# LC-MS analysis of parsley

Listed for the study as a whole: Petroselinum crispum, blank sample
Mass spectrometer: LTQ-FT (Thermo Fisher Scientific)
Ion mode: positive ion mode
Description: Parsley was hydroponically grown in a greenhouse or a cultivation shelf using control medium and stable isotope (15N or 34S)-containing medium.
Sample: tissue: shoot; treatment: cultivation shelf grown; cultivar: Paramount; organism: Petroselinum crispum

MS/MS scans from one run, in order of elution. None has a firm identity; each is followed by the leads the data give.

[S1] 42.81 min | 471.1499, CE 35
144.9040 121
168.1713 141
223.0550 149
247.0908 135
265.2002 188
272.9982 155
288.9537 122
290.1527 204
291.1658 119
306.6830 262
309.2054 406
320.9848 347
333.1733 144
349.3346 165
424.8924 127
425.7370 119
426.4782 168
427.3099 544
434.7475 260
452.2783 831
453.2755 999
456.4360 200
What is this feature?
Ion formula probably C21H27O12+. Much of the strong signal is not assigned to this ion.

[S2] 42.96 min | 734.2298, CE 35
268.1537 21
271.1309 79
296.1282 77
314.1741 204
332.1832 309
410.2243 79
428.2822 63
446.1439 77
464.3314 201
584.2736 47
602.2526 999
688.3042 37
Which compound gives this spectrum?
Candidate ion formulas, none certain: C26H46N3O17P2+, score 0.60. Top candidate: [M+H]+ of C26H45N3O17P2. If C26H46N3O17P2+: fragments: 332.1832 C12H31NO7P+, 271.1309 C10H24O6P+.

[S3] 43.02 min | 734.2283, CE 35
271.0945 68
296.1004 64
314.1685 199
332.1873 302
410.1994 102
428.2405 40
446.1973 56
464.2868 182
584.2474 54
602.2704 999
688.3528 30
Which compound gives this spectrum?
Candidate ion formulas, none certain: C26H46N3O17P2+, score 0.41.

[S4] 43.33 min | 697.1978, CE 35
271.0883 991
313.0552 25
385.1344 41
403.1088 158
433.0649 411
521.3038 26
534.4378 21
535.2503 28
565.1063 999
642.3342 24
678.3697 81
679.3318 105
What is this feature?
Ion formula probably C31H37O18+. This scan alone may not settle the call.

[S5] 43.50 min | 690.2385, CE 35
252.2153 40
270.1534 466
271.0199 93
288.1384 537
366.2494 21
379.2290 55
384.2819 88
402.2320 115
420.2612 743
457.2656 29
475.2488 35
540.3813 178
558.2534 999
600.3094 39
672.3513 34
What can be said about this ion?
[M+Na]+ of C33H41N5O6S2; best candidate, uncertain: Kynostatin-272, CSCC(NC(=O)COc1cccc2cnccc12)C(=O)NC(Cc1ccccc1)C(O)C(=O)N1CSCC1C(=O)NC(C)(C)C.

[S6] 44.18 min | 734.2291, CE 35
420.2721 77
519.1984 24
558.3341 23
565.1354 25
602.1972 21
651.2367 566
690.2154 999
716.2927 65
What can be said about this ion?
Candidate ion formulas, none certain: C35H44NO12S2+, score 0.60.

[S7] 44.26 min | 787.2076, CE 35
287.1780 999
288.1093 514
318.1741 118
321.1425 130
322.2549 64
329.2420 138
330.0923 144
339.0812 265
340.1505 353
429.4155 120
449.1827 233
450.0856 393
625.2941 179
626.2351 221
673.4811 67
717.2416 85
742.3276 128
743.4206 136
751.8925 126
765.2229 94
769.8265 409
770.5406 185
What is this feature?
Ion formula probably C37H39O19+.

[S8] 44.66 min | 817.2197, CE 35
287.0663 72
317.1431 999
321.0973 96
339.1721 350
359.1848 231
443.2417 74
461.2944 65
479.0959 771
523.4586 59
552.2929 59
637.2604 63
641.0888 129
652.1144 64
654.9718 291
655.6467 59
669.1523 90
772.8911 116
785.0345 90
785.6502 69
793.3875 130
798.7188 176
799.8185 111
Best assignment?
Ion formula probably C38H41O20+. This scan alone may not settle the call.
Annotated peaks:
  317.1431 = C11H25O10+
  321.0973 = C16H17O7+
  359.1848 = C21H27O5+
  443.2417 = C26H35O6+
  479.0959 = C25H19O10+

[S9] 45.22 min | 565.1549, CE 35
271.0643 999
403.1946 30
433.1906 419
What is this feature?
Ion formula probably C26H29O14+. This scan alone may not settle the call.

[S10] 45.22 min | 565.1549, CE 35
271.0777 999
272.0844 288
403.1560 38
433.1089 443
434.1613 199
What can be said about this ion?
Ion formula C26H29O14+; adduct and structure open. This scan alone may not settle the call.

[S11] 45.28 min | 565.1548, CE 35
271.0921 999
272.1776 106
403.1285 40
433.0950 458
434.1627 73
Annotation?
Ion formula probably C26H29O14+. This scan alone may not settle the call. Much of the strong signal is not assigned to this ion.

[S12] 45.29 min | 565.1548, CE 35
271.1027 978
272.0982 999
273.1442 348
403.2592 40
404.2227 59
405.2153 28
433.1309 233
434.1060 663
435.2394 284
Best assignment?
Ion formula probably C26H29O14+. This scan alone may not settle the call.

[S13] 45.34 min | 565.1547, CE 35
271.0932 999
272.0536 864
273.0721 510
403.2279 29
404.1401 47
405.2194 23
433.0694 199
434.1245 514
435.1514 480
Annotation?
Ion formula probably C26H29O14+. This scan alone may not settle the call.

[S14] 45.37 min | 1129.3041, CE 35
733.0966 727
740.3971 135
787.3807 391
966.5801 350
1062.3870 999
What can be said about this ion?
Ion formula C52H57O28+; adduct and structure open. Another ion of the same compound would help confirm this. Much of the strong signal is not assigned to this ion.

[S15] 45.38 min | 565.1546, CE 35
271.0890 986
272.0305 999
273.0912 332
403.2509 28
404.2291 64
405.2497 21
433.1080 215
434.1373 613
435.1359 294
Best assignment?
Ion formula probably C26H29O14+. This scan alone may not settle the call.
Annotated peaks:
  272.0305 = C14H8O6+•
  273.0912 = C19H13O2+
  434.1373 = C25H22O7+•
Ranked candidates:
  Apiin, O=c1cc(-c2ccc(O)cc2)oc2cc(OC3OC(CO)C(O)C(O)C3OC3OCC(O)(CO)C3O)cc(O)c12 as [M+H]+ 0.21
  Pelargonidin 3-lathyroside, OCC1OC(Oc2cc3c(O)cc(O)cc3[o+]c2-c2ccc(O)cc2)C(OC2OCC(O)C(O)C2O)C(O)C1O as [M]+ 0.05
  not listed 0.74

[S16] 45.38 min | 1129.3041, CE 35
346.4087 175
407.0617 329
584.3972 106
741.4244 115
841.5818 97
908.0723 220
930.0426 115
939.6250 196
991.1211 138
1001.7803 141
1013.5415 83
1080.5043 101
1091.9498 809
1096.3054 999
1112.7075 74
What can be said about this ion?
Ion formula C52H57O28+; adduct and structure open. Another ion of the same compound would help confirm this. Much of the strong signal is not assigned to this ion.

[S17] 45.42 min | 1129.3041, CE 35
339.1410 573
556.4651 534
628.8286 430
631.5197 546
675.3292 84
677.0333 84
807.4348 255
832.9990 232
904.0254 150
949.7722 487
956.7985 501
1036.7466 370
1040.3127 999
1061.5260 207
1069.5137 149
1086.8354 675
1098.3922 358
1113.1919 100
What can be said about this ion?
Ion formula C52H57O28+; adduct and structure open. Another ion of the same compound would help confirm this. Much of the strong signal is not assigned to this ion.

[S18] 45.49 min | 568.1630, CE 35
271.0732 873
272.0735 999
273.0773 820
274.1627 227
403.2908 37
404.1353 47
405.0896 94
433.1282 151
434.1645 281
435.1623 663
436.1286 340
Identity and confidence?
Candidate ion formulas, none certain: C29H30NO9S+, score 0.53. Top candidate: [M+H]+ of C29H29NO9S. If C29H30NO9S+: fragments: 435.1623 C26H27O4S+, 433.1282 C25H21O7+, 404.1353 C20H22NO8+, 274.1627 C17H24NS+, 272.0735 C15H14NO2S+.

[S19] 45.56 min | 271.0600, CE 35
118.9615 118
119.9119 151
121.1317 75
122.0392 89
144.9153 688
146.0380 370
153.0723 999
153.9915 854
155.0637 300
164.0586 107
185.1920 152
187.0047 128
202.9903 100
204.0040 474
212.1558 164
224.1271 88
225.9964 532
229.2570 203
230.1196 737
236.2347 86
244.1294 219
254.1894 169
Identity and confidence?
Ion formula C15H11O5+; adduct and structure open. May be an in-source fragment. Much of the strong signal is not assigned to this ion.

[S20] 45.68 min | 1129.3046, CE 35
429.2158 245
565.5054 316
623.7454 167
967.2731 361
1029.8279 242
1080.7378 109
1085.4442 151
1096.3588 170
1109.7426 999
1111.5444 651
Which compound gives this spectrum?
Ion formula probably C52H57O28+. Another ion of the same compound would help confirm this. Much of the strong signal is not assigned to this ion.

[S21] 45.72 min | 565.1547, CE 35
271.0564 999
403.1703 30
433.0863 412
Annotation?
Ion formula C26H29O14+; adduct and structure open. This scan alone may not settle the call.

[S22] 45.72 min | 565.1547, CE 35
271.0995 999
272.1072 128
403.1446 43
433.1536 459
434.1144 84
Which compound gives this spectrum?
Ion formula C26H29O14+; adduct and structure open. This scan alone may not settle the call. Much of the strong signal is not assigned to this ion.
